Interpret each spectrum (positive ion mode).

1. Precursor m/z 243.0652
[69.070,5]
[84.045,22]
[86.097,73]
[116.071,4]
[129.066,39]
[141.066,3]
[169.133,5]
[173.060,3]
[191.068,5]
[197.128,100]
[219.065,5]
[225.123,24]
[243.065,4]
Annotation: Fragments with one fitting formula: 129.066 C5H9N2O2+, 86.097 C5H12N+, 84.045 C4H6NO+, 69.070 C5H9+. Commonly read as 86.097 (leucine or isoleucine immonium), 84.045 (glutamate or glutamine fragment), though other structures fit. It comes off at 11.2 min.

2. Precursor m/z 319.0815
[84.045,5]
[107.049,30] C7H7O+
[110.060,12]
[113.955,5]
[151.038,100] C8H7O3+
[162.091,25]
[167.033,34] C8H7O4+
[178.013,6]
[195.027,9] C9H7O5+
[196.023,11]
[208.096,11]
[217.255,5]
[233.080,63] C13H13O4+
[238.048,6]
[245.128,6]
[258.260,5]
[259.060,24] C14H11O5+
[273.122,7]
[274.070,28]
[283.059,10] C16H11O5+
[301.072,6] C16H13O6+
[319.079,5] C16H15O7+ (precursor)
Annotation: [M+H]+ of C16H14O7, probably Octoketide 4b, Cc1cc(O)cc2c1C(=O)CC(O)(Cc1cc(=O)cc(O)o1)O2. It comes off at 12.6 min.
Candidates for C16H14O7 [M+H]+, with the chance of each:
Octoketide 4b, Cc1cc(O)cc2c1C(=O)CC(O)(Cc1cc(=O)cc(O)o1)O2: 76%
Lecanoric Acid, Cc1cc(OC(=O)c2c(C)cc(O)cc2O)cc(O)c1C(=O)O: 5%
something else: 19%

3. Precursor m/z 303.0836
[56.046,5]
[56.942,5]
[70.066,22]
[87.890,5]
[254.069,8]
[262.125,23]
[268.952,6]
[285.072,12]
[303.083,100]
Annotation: Neutral losses: H2O to 285.072. Fragments with one fitting formula: 70.066 C4H8N+. Commonly read as 70.066 (proline immonium), though other structures fit. It comes off at 9.8 min.

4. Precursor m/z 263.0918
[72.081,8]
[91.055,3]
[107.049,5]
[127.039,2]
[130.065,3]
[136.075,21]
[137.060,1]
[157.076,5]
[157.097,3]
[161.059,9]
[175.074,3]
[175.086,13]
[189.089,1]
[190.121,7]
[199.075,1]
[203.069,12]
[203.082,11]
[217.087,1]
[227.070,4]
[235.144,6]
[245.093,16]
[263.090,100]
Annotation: Tentative composition C14H15O5+. This spectrum alone may not be enough to confirm it. It comes off at 10.7 min.

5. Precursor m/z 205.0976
[91.054,4]
[114.042,4]
[120.081,100] C8H10N+
[131.049,9] C9H7O+
[132.080,18] C9H10N+
[148.075,6] C9H10NO+
[160.075,7] C10H10NO+
[177.102,21] C10H13N2O+
[187.115,4]
[205.097,31] C11H13N2O2+ (precursor)
Annotation: [M+H]+ of C11H12N2O2; a weak lead is O=C1CNC(=O)C(Cc2ccccc2)N1 or something close to it. Class: Carboxylic acids and derivatives. It comes off at 8.7 min.
Candidates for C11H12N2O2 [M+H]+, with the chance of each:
O=C1CNC(=O)C(Cc2ccccc2)N1: 58%
something else: 42%

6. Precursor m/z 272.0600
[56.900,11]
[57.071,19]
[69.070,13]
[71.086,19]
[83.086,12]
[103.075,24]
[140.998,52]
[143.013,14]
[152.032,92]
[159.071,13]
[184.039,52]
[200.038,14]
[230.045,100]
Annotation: Fragments with one fitting formula: 83.086 C6H11+, 71.086 C5H11+, 69.070 C5H9+, 57.071 C4H9+. It comes off at 8.9 min.

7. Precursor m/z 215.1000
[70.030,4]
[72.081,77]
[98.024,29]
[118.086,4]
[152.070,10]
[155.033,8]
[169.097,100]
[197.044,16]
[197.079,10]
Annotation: Fragments with one fitting formula: 72.081 C4H10N+. It comes off at 10.0 min.

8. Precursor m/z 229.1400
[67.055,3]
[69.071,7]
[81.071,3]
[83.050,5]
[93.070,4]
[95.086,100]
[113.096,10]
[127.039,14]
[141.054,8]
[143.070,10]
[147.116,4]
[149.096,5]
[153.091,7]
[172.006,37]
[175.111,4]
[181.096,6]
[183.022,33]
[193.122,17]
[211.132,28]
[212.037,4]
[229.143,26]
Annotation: Not annotated. It comes off at 11.2 min.

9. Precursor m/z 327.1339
[107.049,22] C7H7O+
[136.075,100] C8H10NO+
[221.092,16] C11H13N2O3+
[254.117,6] C16H16NO2+
[299.138,8] C17H19N2O3+
[327.133,11] C18H19N2O4+ (precursor)
Annotation: [M+H]+ of C18H18N2O4; a weak lead is O=C1NC(Cc2ccc(O)cc2)C(=O)NC1Cc1ccc(O)cc1 or something close to it. Class: Carboxylic acids and derivatives. It comes off at 11.2 min.
Candidates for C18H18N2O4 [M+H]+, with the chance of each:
O=C1NC(Cc2ccc(O)cc2)C(=O)NC1Cc1ccc(O)cc1: 46%
something else: 54%

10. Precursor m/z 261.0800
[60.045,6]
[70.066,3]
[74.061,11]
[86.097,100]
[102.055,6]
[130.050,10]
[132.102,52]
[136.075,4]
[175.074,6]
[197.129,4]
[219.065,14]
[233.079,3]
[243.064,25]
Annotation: Unknown. It comes off at 11.0 min.

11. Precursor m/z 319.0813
[91.980,7]
[107.049,29] C7H7O+
[151.038,9] C8H7O3+
[188.967,8]
[189.054,15] C11H9O3+
[191.070,9] C11H11O3+
[196.024,15]
[213.058,7]
[217.050,31] C12H9O4+
[233.080,100] C13H13O4+
[259.060,10] C14H11O5+
[274.072,12]
[284.053,11]
Annotation: Tentative composition C16H15O7+. It comes off at 10.7 min.

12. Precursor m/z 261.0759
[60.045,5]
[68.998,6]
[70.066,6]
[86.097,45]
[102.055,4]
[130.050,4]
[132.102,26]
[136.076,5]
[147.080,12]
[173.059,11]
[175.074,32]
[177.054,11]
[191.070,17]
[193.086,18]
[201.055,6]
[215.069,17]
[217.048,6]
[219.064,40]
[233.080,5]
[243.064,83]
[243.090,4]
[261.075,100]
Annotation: Neutral losses: H2O to 243.064, C2H2O to 219.064, CH2O2 to 215.069, C3H2O3 to 175.074. Fragments with one fitting formula: 86.097 C5H12N+, 70.066 C4H8N+, 60.045 C2H6NO+. Commonly read as 86.097 (leucine or isoleucine immonium), though other structures fit. It comes off at 11.3 min.

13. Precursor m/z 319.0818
[111.008,4]
[121.065,5] C8H9O+
[189.054,28] C11H9O3+
[191.070,48] C11H11O3+
[193.049,3]
[213.055,4] C13H9O3+
[217.049,100] C12H9O4+
[233.080,10] C13H13O4+
[235.059,18] C12H11O5+
[253.071,3]
[259.059,30] C14H11O5+
[301.068,10]
[319.080,9] C16H15O7+ (precursor)
Annotation: Likely Octoketide 4b, Cc1cc(O)cc2c1C(=O)CC(O)(Cc1cc(=O)cc(O)o1)O2 or a close isomer (C16H14O7, [M+H]+). It comes off at 10.1 min.
Candidates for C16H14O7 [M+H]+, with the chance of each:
Octoketide 4b, Cc1cc(O)cc2c1C(=O)CC(O)(Cc1cc(=O)cc(O)o1)O2: 47%
CC1(O)CC(=O)c2c(Cc3cc(O)cc(=O)o3)cc(O)cc2O1: 4%
something else: 49%

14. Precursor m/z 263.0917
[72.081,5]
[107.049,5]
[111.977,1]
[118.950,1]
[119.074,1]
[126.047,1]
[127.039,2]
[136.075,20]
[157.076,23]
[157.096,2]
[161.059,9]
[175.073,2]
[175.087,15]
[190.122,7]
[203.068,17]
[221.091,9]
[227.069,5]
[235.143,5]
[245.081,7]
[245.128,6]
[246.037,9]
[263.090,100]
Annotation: Tentative composition C14H15O5+. It comes off at 12.2 min.

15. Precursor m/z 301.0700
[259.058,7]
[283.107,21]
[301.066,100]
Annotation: The ion is C14H14NaO6+. This ion alone may not settle the call. It comes off at 10.7 min.

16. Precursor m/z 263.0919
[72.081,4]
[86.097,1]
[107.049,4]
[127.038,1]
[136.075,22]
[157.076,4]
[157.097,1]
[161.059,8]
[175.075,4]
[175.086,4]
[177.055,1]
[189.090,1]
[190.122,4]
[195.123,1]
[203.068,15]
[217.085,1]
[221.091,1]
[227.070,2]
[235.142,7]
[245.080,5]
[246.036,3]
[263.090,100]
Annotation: Tentative composition C14H15O5+. It comes off at 11.7 min.

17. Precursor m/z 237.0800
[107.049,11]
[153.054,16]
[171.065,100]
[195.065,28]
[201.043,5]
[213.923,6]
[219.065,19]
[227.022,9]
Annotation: Formula candidates: C9H17O5S+ (score 0.18, explains 43%). Fragments with one fitting formula: 107.049 C7H7O+. It comes off at 8.4 min.

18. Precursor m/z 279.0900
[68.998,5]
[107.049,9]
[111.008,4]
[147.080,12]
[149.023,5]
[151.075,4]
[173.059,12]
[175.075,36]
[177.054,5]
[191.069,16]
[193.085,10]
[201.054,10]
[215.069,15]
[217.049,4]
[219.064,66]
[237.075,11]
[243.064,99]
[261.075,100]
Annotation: Likely calcium adduct ion: CaC13H19O4+. It comes off at 11.1 min.

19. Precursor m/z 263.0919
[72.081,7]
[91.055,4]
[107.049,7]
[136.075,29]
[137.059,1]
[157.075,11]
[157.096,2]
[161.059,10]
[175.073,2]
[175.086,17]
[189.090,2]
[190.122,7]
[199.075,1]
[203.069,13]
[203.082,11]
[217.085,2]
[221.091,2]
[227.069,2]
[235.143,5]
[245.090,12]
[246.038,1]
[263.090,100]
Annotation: Tentative composition C14H15O5+. This spectrum alone may not be enough to confirm it. It comes off at 10.2 min.

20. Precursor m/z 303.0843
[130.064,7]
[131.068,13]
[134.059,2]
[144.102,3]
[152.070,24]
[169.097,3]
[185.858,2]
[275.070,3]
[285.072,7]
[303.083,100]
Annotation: The ion is C14H16NaO6+. This ion alone may not settle the call. It comes off at 10.9 min.

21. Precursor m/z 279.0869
[98.024,19]
[107.049,5] C7H7O+
[136.075,100]
[147.080,7] C10H11O+
[149.023,9] C8H5O3+
[165.054,5] C9H9O3+
[173.060,6] C11H9O2+
[175.075,19] C11H11O2+
[191.069,15] C11H11O3+
[193.086,5] C11H13O3+
[215.069,17] C13H11O3+
[216.065,8]
[219.064,33] C12H11O4+
[233.033,6]
[233.091,27]
[237.075,4] C12H13O5+
[243.064,85] C14H11O4+
[261.075,41] C14H13O5+
Annotation: Likely formula C14H14O6 ([M+H]+, ion C14H15O6+). It comes off at 10.1 min.

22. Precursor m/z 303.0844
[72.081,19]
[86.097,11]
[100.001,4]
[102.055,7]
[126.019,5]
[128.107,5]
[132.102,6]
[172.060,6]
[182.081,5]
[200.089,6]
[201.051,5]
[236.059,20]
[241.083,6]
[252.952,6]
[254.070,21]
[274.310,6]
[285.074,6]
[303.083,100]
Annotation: Neutral losses: H2O to 285.074. Fragments with one fitting formula: 132.102 C6H14NO2+, 126.019 C5H4NO3+, 102.055 C4H8NO2+, 86.097 C5H12N+, 72.081 C4H10N+. Commonly read as 86.097 (leucine or isoleucine immonium), though other structures fit. It comes off at 12.1 min.

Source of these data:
Organism or sample type: Streptomyces coelicolor
Instrument: Diones UltiMate 3000
Study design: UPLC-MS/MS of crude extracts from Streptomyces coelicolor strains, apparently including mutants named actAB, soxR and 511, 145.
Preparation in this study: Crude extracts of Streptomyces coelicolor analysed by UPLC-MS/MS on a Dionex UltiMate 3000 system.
Dataset: Streptomyces data August 2019
